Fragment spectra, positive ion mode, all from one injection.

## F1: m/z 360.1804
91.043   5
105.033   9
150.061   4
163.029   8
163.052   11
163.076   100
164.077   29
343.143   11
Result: [M+NH4]+ of C20H22O5; best candidate, uncertain: Di(propylene glycol) dibenzoate, CC(COCC(C)OC(=O)c1ccccc1)OC(=O)c1ccccc1. Class: Benzene and substituted derivatives. Estimated probability 0.60. Eluted at 6.1 min.
Annotated peaks: 163.076 = C10H11O2+ (C10H15NO3 lost); 105.033 = C7H5O+
Structure candidates for C20H22O5 [M+NH4]+, most likely first: 0.60 Di(propylene glycol) dibenzoate, CC(COCC(C)OC(=O)c1ccccc1)OC(=O)c1ccccc1; 0.14 2-(2-benzoyloxypropoxy)propyl benzoate, CC(COC(=O)c1ccccc1)OCC(C)OC(=O)c1ccccc1; 0.06 2-(1-benzoyloxypropan-2-yloxy)propyl benzoate, CC(COC(=O)c1ccccc1)OC(C)COC(=O)c1ccccc1; 0.04 3-(3-benzoyloxypropoxy)propyl benzoate, O=C(OCCCOCCCOC(=O)c1ccccc1)c1ccccc1; 0.16 not listed

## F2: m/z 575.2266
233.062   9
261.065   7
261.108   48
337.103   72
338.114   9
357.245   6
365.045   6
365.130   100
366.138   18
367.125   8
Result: Ion C31H36NaO9+, likely [M+Na]+ of C31H36O9; structure open. Estimated probability 0.76. Eluted at 6.0 min.
Annotated peaks: 357.245 = C23H33O3+; 337.103 = C18H18NaO5+; 261.108 = C13H18NaO4+

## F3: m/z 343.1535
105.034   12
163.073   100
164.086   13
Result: Composition C20H23O5+; not identified further. A better scan would help confirm this. Much of the strong signal is not assigned to this ion. Eluted at 5.9 min.

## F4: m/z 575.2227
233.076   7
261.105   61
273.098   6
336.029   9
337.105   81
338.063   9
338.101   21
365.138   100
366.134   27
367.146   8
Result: Ion C31H36NaO9+, likely [M+Na]+ of C31H36O9; structure open. Estimated probability 0.78. Eluted at 6.5 min.
Annotated peaks: 273.098 = C12H17O7+; 233.076 = C11H14NaO4+

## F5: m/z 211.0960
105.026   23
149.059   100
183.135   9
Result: Ion C11H15O4+, likely [M+H]+ of C11H14O4; structure open. Estimated probability 0.89. Eluted at 6.5 min.
Annotated peaks: 149.059 = C9H9O2+ (C2H6O2 lost)
Structure candidates for C11H14O4 [M+H]+, most likely first: 0.37 2-(2-Hydroxyethoxy)ethyl benzoate, O=C(OCCOCCO)c1ccccc1; 0.03 2-hydroxyethyl 4-ethoxybenzoate, CCOc1ccc(C(=O)OCCO)cc1 (in silico); 0.60 not listed

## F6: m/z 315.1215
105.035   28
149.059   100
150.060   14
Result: [M+H]+ of C18H18O5, probably Diethylene glycol dibenzoate, O=C(OCCOCCOC(=O)c1ccccc1)c1ccccc1. Estimated probability 0.84. Eluted at 6.4 min.
Annotated peaks: 149.059 = C9H9O2+ (C9H10O3 lost); 105.035 = C7H5O+ benzoyl
Structure candidates for C18H18O5 [M+H]+, most likely first: 0.84 Diethylene glycol dibenzoate, O=C(OCCOCCOC(=O)c1ccccc1)c1ccccc1; 0.16 not listed

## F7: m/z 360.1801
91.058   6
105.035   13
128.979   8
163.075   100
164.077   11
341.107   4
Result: [M+NH4]+ of C20H22O5; best candidate, uncertain: Di(propylene glycol) dibenzoate, CC(COCC(C)OC(=O)c1ccccc1)OC(=O)c1ccccc1. Class: Benzene and substituted derivatives. Estimated probability 0.62. Eluted at 6.1 min.
Annotated peaks: 163.075 = C10H11O2+ (C10H15NO3 lost); 105.035 = C7H5O+
Structure candidates for C20H22O5 [M+NH4]+, most likely first: 0.62 Di(propylene glycol) dibenzoate, CC(COCC(C)OC(=O)c1ccccc1)OC(=O)c1ccccc1; 0.14 2-(2-benzoyloxypropoxy)propyl benzoate, CC(COC(=O)c1ccccc1)OCC(C)OC(=O)c1ccccc1; 0.06 2-(1-benzoyloxypropan-2-yloxy)propyl benzoate, CC(COC(=O)c1ccccc1)OC(C)COC(=O)c1ccccc1; 0.04 3-(3-benzoyloxypropoxy)propyl benzoate, O=C(OCCCOCCCOC(=O)c1ccccc1)c1ccccc1; 0.14 not listed

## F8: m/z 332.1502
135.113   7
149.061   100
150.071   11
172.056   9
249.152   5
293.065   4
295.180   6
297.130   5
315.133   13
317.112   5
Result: Composition C18H22NO5+; not identified further. A better scan would help confirm this. Estimated probability 0.94. Eluted at 5.9 min.
Annotated peaks: 149.061 = C9H9O2+ (C9H13NO3 lost)

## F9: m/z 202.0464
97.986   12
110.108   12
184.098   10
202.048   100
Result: Tentative composition C9H9NNaO3+. Eluted at 6.1 min.

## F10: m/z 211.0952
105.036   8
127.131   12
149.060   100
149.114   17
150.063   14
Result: [M+H]+ of C11H14O4, probably 2-(2-Hydroxyethoxy)ethyl benzoate, O=C(OCCOCCO)c1ccccc1. Class: Benzene and substituted derivatives. A better scan would help confirm this. Estimated probability 0.76. Eluted at 5.9 min.
Annotated peaks: 149.060 = C9H9O2+ (C2H6O2 lost)
Structure candidates for C11H14O4 [M+H]+, most likely first: 0.76 2-(2-Hydroxyethoxy)ethyl benzoate, O=C(OCCOCCO)c1ccccc1; 0.24 not listed

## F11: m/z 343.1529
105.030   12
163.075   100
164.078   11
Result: Tentatively Di(propylene glycol) dibenzoate, CC(COCC(C)OC(=O)c1ccccc1)OC(=O)c1ccccc1 or a related isomer (C20H22O5, [M+H]+). A better scan would help confirm this. Estimated probability 0.69. Eluted at 6.4 min.
Annotated peaks: 163.075 = C10H11O2+ (C10H12O3 lost)
Structure candidates for C20H22O5 [M+H]+, most likely first: 0.35 Di(propylene glycol) dibenzoate, CC(COCC(C)OC(=O)c1ccccc1)OC(=O)c1ccccc1; 0.08 2-(2-benzoyloxypropoxy)propyl benzoate, CC(COC(=O)c1ccccc1)OCC(C)OC(=O)c1ccccc1; 0.04 3-(3-benzoyloxypropoxy)propyl benzoate, O=C(OCCCOCCCOC(=O)c1ccccc1)c1ccccc1; 0.53 not listed

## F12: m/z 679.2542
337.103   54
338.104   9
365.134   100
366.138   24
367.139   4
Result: Formula candidates: C28H43N2O17+, score 0.11; C31H44NaO15+, score 0.10. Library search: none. Eluted at 6.1 min.

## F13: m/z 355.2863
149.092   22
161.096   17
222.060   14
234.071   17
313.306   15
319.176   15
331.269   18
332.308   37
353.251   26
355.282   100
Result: Tentative composition C21H39O4+. A better scan would help confirm this. Much of the strong signal is not assigned to this ion. Eluted at 6.0 min.

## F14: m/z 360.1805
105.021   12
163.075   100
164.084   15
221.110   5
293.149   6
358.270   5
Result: Tentatively Di(propylene glycol) dibenzoate, CC(COCC(C)OC(=O)c1ccccc1)OC(=O)c1ccccc1 or a related isomer (C20H22O5, [M+NH4]+). Class: Benzene and substituted derivatives. A better scan would help confirm this. Estimated probability 0.64. Eluted at 6.1 min.
Annotated peaks: 163.075 = C10H11O2+ (C10H15NO3 lost)
Structure candidates for C20H22O5 [M+NH4]+, most likely first: 0.28 Di(propylene glycol) dibenzoate, CC(COCC(C)OC(=O)c1ccccc1)OC(=O)c1ccccc1; 0.11 2-(2-benzoyloxypropoxy)propyl benzoate, CC(COC(=O)c1ccccc1)OCC(C)OC(=O)c1ccccc1; 0.08 3-(3-benzoyloxypropoxy)propyl benzoate, O=C(OCCCOCCCOC(=O)c1ccccc1)c1ccccc1; 0.06 2-(1-benzoyloxypropan-2-yloxy)propyl benzoate, CC(COC(=O)c1ccccc1)OC(C)COC(=O)c1ccccc1; 0.47 not listed

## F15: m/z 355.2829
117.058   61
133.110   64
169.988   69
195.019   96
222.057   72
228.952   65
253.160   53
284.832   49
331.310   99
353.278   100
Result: Tentative composition C21H39O4+. A better scan would help confirm this. Much of the strong signal is not assigned to this ion. Eluted at 5.9 min.

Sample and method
Mass spectrometer: maXis
Study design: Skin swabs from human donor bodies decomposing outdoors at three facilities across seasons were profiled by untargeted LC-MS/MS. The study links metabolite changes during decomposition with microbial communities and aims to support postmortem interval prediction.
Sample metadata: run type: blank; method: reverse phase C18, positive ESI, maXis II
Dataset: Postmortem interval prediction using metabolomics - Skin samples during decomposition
